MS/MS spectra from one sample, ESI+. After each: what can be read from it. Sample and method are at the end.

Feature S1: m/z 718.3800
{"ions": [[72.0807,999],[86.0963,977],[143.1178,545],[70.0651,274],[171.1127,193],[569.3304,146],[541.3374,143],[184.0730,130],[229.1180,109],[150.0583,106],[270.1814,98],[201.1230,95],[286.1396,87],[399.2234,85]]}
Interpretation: Low-mass fragments fit 171.1127 C8H15N2O2+, 143.1178 C7H15N2O+, 86.0963 C5H12N+, 72.0807 C4H10N+, 70.0651 C4H8N+. Retention 4.5 min.

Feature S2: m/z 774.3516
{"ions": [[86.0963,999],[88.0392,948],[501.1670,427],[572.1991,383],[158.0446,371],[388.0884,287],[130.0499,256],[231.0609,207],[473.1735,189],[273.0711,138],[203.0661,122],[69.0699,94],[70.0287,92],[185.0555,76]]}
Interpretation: Ion C32H52N7O15+, likely [M+H]+ of C32H51N7O15; structure open. This scan alone may not settle the call. (p = 0.80). Retention 4.5 min.
Peaks:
  69.0699 C5H9+
  70.0287 C3H4NO+
  86.0963 C5H12N+
  88.0392 C3H6NO2+
  130.0499 C5H8NO3+
  158.0446 C6H8NO4+
  185.0555 C7H9N2O4+
  203.0661 C7H11N2O5+
  231.0609 C8H11N2O6+
  273.0711 C10H13N2O7+
  473.1735 C15H29N4O13+
  501.1670 C16H29N4O14+
  572.1991 C25H34NO14+

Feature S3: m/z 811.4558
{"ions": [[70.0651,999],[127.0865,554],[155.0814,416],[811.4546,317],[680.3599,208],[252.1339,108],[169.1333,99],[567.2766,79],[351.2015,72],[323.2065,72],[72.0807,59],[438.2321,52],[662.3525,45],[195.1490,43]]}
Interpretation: Best ion formula, uncertain: C37H63N8O12+. (p = 0.65). Retention 4.5 min.
Peaks:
  70.0651 C4H8N+
  72.0807 C4H10N+
  127.0865 C6H11N2O+
  155.0814 C7H11N2O2+
  169.1333 C9H17N2O+
  195.1490 C11H19N2O+
  252.1339 C12H18N3O3+
  567.2766 C25H39N6O9+
  680.3599 C31H50N7O10+ (C6H13NO2 lost)
  811.4546 C37H63N8O12+ (precursor)

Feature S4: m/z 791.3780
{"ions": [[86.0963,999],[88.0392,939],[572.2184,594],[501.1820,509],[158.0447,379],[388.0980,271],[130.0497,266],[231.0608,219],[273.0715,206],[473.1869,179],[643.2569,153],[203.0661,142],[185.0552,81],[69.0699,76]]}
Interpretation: Best ion formula, uncertain: C32H55N8O15+. (p = 0.65). Retention 4.5 min.
Peaks:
  69.0699 C5H9+
  86.0963 C5H12N+
  88.0392 C3H6NO2+
  130.0497 C5H8NO3+
  158.0447 C6H8NO4+
  185.0552 C7H9N2O4+
  203.0661 C7H11N2O5+
  231.0608 C8H11N2O6+
  273.0715 C10H13N2O7+
  572.2184 C23H34N5O12+

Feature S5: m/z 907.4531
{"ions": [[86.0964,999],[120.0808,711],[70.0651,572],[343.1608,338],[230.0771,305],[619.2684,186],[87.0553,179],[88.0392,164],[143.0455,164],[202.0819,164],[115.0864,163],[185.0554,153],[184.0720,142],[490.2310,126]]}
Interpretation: Ion C40H63N10O14+, likely [M+H]+ of C40H62N10O14; structure open. (p = 0.78). Retention 4.5 min.
Peaks:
  70.0651 C4H8N+
  86.0964 C5H12N+
  87.0553 C3H7N2O+
  88.0392 C3H6NO2+
  115.0864 C5H11N2O+
  120.0808 C8H10N+
  143.0455 C5H7N2O3+
  184.0720 C7H10N3O3+
  185.0554 C7H9N2O4+
  202.0819 C7H12N3O4+
  230.0771 C8H12N3O5+

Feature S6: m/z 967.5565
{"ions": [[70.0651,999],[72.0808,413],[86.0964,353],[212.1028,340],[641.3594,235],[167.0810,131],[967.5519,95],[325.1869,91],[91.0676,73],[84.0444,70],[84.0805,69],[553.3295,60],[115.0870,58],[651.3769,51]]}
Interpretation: Best ion formula, uncertain: C43H75N12O13+. (p = 0.70). Retention 4.5 min.
Peaks:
  70.0651 C4H8N+
  72.0808 C4H10N+
  84.0444 C4H6NO+
  84.0805 C5H10N+
  86.0964 C5H12N+
  115.0870 C5H11N2O+
  167.0810 C8H11N2O2+
  212.1028 C9H14N3O3+
  967.5519 C43H75N12O13+ (precursor)

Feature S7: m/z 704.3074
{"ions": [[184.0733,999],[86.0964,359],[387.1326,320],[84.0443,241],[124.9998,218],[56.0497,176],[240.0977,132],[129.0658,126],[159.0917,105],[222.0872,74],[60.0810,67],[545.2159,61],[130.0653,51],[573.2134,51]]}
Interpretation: Low-mass fragments fit 159.0917 C10H11N2+, 130.0653 C9H8N+, 129.0658 C5H9N2O2+, 86.0964 C5H12N+, 84.0443 C4H6NO+, 60.0810 C3H10N+, 56.0497 C3H6N+. Retention 4.5 min.

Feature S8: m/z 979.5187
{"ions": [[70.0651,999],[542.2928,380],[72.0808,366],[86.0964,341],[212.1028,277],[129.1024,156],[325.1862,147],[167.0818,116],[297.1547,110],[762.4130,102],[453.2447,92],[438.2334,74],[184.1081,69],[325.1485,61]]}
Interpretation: Low-mass fragments fit 167.0818 C8H11N2O2+, 129.1024 C6H13N2O+, 86.0964 C5H12N+, 72.0808 C4H10N+, 70.0651 C4H8N+. Retention 4.6 min.

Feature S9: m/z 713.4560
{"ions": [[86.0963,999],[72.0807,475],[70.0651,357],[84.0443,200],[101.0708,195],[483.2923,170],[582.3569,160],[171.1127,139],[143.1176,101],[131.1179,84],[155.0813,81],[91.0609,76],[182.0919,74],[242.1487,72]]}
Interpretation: Best ion formula, uncertain: C33H61N8O9+. (p = 0.53). Retention 4.6 min.
Peaks:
  70.0651 C4H8N+
  72.0807 C4H10N+
  84.0443 C4H6NO+
  86.0963 C5H12N+
  101.0708 C4H9N2O+
  131.1179 C6H15N2O+
  143.1176 C7H15N2O+
  155.0813 C7H11N2O2+
  171.1127 C8H15N2O2+
  182.0919 C8H12N3O2+
  483.2923 C22H39N6O6+

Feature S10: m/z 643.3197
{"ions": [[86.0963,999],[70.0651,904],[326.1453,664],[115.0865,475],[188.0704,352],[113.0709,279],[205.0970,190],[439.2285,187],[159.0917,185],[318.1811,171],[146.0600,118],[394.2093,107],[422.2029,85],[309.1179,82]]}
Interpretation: Ion C30H43N8O8+, likely [M+H]+ of C30H42N8O8; structure open. (p = 0.89). Retention 4.6 min.
Peaks:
  70.0651 C4H8N+
  86.0963 C5H12N+
  113.0709 C5H9N2O+
  115.0865 C5H11N2O+
  146.0600 C9H8NO+
  159.0917 C10H11N2+
  188.0704 C11H10NO2+
  205.0970 C11H13N2O2+
  318.1811 C17H24N3O3+
  326.1453 C13H20N5O5+
  394.2093 C18H28N5O5+
  422.2029 C19H28N5O6+
  439.2285 C19H31N6O6+

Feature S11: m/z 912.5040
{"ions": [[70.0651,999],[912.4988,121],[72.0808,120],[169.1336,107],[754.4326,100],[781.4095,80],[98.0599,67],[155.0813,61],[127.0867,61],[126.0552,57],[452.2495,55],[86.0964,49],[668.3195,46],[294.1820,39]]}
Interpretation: Ion C41H70N9O14+, likely [M+H]+ of C41H69N9O14; structure open. Likely class: Polypeptides. (p = 0.87). Retention 4.6 min.
Peaks:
  70.0651 C4H8N+
  72.0808 C4H10N+
  86.0964 C5H12N+
  98.0599 C5H8NO+
  126.0552 C6H8NO2+
  127.0867 C6H11N2O+
  155.0813 C7H11N2O2+
  169.1336 C9H17N2O+
  668.3195 C24H46N9O13+
  912.4988 C41H70N9O14+ (precursor)

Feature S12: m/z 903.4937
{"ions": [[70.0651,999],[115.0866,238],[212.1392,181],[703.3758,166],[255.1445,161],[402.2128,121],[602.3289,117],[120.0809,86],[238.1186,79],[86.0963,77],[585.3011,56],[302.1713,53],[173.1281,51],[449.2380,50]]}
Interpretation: Best ion formula, uncertain: C42H67N10O12+. (p = 0.64). Retention 4.6 min.
Peaks:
  70.0651 C4H8N+
  86.0963 C5H12N+
  115.0866 C5H11N2O+
  120.0809 C8H10N+
  173.1281 C8H17N2O2+
  212.1392 C10H18N3O2+
  238.1186 C11H16N3O3+

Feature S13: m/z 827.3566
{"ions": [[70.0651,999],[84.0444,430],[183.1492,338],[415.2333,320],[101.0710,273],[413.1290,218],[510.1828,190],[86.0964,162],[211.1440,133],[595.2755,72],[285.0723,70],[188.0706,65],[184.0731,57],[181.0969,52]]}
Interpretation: Ion C38H51N8O13+, likely [M+H]+ of C38H50N8O13; structure open. (p = 0.76). Retention 4.6 min.
Peaks:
  70.0651 C4H8N+
  84.0444 C4H6NO+
  86.0964 C5H12N+
  101.0710 C4H9N2O+
  181.0969 C9H13N2O2+
  183.1492 C10H19N2O+
  188.0706 C11H10NO2+
  211.1440 C11H19N2O2+
  510.1828 C21H28N5O10+

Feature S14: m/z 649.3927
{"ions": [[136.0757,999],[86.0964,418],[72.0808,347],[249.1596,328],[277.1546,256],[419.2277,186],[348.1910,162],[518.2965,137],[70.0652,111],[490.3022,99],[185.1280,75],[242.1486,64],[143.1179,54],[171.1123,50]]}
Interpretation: [M+H]+ of C32H52N6O8; a weak lead is CC(C)CC(NC(=O)C(NC(=O)C(C)NC(=O)C(C)NC(=O)C(CC(C)C)NC(=O)C(N)Cc1ccc(O)cc1)C(C)C)C(=O)O or something close to it. (p = 0.52). Retention 4.6 min.
Peaks:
  70.0652 C4H8N+
  72.0808 C4H10N+
  86.0964 C5H12N+
  136.0757 C8H10NO+
  143.1179 C7H15N2O+
  171.1123 C8H15N2O2+
  185.1280 C9H17N2O2+
  249.1596 C14H21N2O2+
  277.1546 C15H21N2O3+
  348.1910 C18H26N3O4+
  419.2277 C21H31N4O5+
  490.3022 C25H40N5O5+ (C7H13NO3 lost)
  518.2965 C26H40N5O6+ (C6H13NO2 lost)
Ranked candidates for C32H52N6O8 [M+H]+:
  CC(C)CC(NC(=O)C(NC(=O)C(C)NC(=O)C(C)NC(=O)C(CC(C)C)NC(=O)C(N)Cc1ccc(O)cc1)C(C)C)C(=O)O 27%
  something else 73%

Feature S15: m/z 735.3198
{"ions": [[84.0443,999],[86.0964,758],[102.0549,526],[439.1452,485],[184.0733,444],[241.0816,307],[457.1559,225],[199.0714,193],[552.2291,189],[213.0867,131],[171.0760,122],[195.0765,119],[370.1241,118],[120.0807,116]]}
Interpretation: Low-mass fragments fit 171.0760 C7H11N2O3+, 120.0807 C8H10N+, 102.0549 C4H8NO2+, 86.0964 C5H12N+, 84.0443 C4H6NO+. Candidate ion formulas, none certain: C32H51N2O17+ (97% of fragment height). Retention 4.6 min.

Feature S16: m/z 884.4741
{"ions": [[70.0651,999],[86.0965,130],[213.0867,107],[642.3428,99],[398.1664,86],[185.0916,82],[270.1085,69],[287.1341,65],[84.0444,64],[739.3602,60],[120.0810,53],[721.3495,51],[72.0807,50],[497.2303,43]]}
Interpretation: Low-mass fragments fit 120.0810 C8H10N+, 86.0965 C5H12N+, 84.0444 C4H6NO+, 72.0807 C4H10N+, 70.0651 C4H8N+. Retention 4.6 min.

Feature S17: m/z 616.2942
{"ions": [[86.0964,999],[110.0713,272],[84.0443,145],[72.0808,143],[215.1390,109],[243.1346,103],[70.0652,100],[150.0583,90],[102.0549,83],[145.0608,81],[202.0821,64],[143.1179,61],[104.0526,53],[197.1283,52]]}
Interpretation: Best ion formula, uncertain: C28H43N5NaO9+. Another ion of the same compound would help confirm this. (p = 0.64). Retention 4.6 min.
Peaks:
  70.0652 C4H8N+
  72.0808 C4H10N+
  84.0443 C4H6NO+
  86.0964 C5H12N+
  102.0549 C4H8NO2+
  110.0713 C5H8N3+
  143.1179 C7H15N2O+
  145.0608 C5H9N2O3+
  197.1283 C10H17N2O2+
  202.0821 C7H12N3O4+
  215.1390 C10H19N2O3+

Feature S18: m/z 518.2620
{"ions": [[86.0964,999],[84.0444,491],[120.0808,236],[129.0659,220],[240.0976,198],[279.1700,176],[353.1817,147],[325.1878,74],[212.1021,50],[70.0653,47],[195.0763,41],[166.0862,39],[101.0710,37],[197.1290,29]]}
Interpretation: Low-mass fragments fit 129.0659 C5H9N2O2+, 120.0808 C8H10N+, 86.0964 C5H12N+, 84.0444 C4H6NO+. Retention 4.6 min.

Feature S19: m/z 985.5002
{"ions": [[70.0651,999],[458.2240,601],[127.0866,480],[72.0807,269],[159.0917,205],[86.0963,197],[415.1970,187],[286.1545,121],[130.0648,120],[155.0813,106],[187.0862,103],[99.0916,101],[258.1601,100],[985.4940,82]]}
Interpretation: Low-mass fragments fit 159.0917 C10H11N2+, 155.0813 C7H11N2O2+, 130.0648 C9H8N+, 127.0866 C6H11N2O+, 99.0916 C5H11N2+, 86.0963 C5H12N+, 72.0807 C4H10N+, 70.0651 C4H8N+. Retention 4.7 min.

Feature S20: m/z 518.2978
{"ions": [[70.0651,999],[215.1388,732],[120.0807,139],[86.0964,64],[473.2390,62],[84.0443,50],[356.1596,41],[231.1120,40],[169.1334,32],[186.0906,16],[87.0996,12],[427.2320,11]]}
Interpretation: Best ion formula, uncertain: C26H40N5O6+. (p = 0.65). Retention 4.7 min.
Peaks:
  70.0651 C4H8N+
  84.0443 C4H6NO+
  86.0964 C5H12N+
  120.0807 C8H10N+
  215.1388 C10H19N2O3+
  356.1596 C19H22N3O4+ (C7H18N2O2 lost)
  473.2390 C24H33N4O6+ (C2H7N lost)

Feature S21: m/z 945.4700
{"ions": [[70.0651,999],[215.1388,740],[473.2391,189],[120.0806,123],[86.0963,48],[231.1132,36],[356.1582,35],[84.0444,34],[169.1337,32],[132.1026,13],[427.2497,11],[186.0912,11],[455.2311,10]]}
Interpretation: Ion C48H65N8O12+, likely [2M+H]+ of C24H32N4O6; structure open. Another ion of the same compound would help confirm this. (p = 0.84). Retention 4.7 min.
Peaks:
  70.0651 C4H8N+
  86.0963 C5H12N+
  120.0806 C8H10N+
  215.1388 C10H19N2O3+

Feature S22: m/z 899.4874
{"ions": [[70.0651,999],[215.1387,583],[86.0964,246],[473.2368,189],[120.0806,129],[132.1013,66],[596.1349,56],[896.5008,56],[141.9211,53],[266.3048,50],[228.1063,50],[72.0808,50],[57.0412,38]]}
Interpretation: Best ion formula, uncertain: C40H68N9O14+. What was isolated is the M+1 isotope of that ion. (p = 0.64). Retention 4.7 min.

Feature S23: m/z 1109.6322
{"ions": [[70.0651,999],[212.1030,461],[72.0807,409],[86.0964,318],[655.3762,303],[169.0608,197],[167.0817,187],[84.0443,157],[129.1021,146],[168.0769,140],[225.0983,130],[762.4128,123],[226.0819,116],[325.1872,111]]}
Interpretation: Low-mass fragments fit 169.0608 C7H9N2O3+, 167.0817 C8H11N2O2+, 129.1021 C6H13N2O+, 86.0964 C5H12N+, 84.0443 C4H6NO+, 72.0807 C4H10N+, 70.0651 C4H8N+. Retention 4.8 min.

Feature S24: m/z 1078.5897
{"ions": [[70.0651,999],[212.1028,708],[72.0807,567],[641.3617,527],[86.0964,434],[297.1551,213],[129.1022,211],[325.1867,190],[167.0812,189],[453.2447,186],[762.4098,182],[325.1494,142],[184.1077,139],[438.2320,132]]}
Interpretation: Ion C48H80N13O15+, likely [M+H]+ of C48H79N13O15; structure open. Likely class: Polypeptides. (p = 0.84). Retention 4.8 min.
Peaks:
  70.0651 C4H8N+
  72.0807 C4H10N+
  86.0964 C5H12N+
  129.1022 C6H13N2O+
  167.0812 C8H11N2O2+
  184.1077 C8H14N3O2+
  212.1028 C9H14N3O3+

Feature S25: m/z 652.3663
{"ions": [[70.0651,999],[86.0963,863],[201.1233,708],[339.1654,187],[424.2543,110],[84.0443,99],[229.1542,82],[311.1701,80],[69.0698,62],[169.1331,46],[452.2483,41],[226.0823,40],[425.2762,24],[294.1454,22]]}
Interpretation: Low-mass fragments fit 86.0963 C5H12N+, 84.0443 C4H6NO+, 70.0651 C4H8N+, 69.0698 C5H9+. Retention 4.8 min.

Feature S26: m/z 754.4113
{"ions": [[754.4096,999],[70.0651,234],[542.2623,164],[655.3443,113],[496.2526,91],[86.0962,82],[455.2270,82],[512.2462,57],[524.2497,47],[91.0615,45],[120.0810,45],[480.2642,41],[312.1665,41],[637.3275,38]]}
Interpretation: Ion C36H57N7NaO9+, likely [M+Na]+ of C36H57N7O9; structure open. Another ion of the same compound would help confirm this. (p = 0.90). Retention 4.8 min.
Peaks:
  70.0651 C4H8N+
  86.0962 C5H12N+
  120.0810 C8H10N+
  312.1665 C13H22N5O4+
  754.4096 C36H57N7NaO9+ (precursor)

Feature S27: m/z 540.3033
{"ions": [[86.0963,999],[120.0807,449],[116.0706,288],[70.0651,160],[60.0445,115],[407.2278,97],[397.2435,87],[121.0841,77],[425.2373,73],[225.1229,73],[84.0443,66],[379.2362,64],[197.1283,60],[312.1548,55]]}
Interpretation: Ion C25H42N5O8+, likely [M+H]+ of C25H41N5O8; structure open. Likely class: Polypeptides. (p = 0.82). Retention 4.8 min.
Peaks:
  60.0445 C2H6NO+
  70.0651 C4H8N+
  84.0443 C4H6NO+
  86.0963 C5H12N+
  116.0706 C5H10NO2+
  120.0807 C8H10N+
  197.1283 C10H17N2O2+
  225.1229 C11H17N2O3+
  312.1548 C14H22N3O5+
  397.2435 C19H33N4O5+ (C6H9NO3 lost)
  407.2278 C20H31N4O5+ (C5H11NO3 lost)

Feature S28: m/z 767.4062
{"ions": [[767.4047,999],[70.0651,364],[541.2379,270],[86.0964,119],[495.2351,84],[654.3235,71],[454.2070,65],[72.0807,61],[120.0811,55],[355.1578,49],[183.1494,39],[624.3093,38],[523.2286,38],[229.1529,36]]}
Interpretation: Ion C36H56N8NaO9+, likely [M+Na]+ of C36H56N8O9; structure open. Likely class: Polypeptides. Another ion of the same compound would help confirm this. (p = 0.87). Retention 4.8 min.
Peaks:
  70.0651 C4H8N+
  72.0807 C4H10N+
  86.0964 C5H12N+
  120.0811 C8H10N+
  183.1494 C10H19N2O+
  624.3093 C29H43N7NaO7+ (C7H13NO2 lost)
  767.4047 C36H56N8NaO9+ (precursor)

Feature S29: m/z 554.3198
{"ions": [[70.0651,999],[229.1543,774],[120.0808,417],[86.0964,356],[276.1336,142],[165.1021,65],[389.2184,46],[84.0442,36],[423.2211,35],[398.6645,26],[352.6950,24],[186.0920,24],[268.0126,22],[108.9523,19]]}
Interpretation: Low-mass fragments fit 165.1021 C9H13N2O+, 120.0808 C8H10N+, 86.0964 C5H12N+, 70.0651 C4H8N+. Candidate ion formulas, none certain: C29H45N3NaO6+ (87% of fragment height). Retention 4.8 min.

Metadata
Source: Homo sapiens
MS platform: Q Exactive
Treatment: before Trikafta
Clinical group: cystic fibrosis
Project: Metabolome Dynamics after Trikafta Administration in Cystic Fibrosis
Tags: Cystic fibrosis, TRIKAFTA
Repository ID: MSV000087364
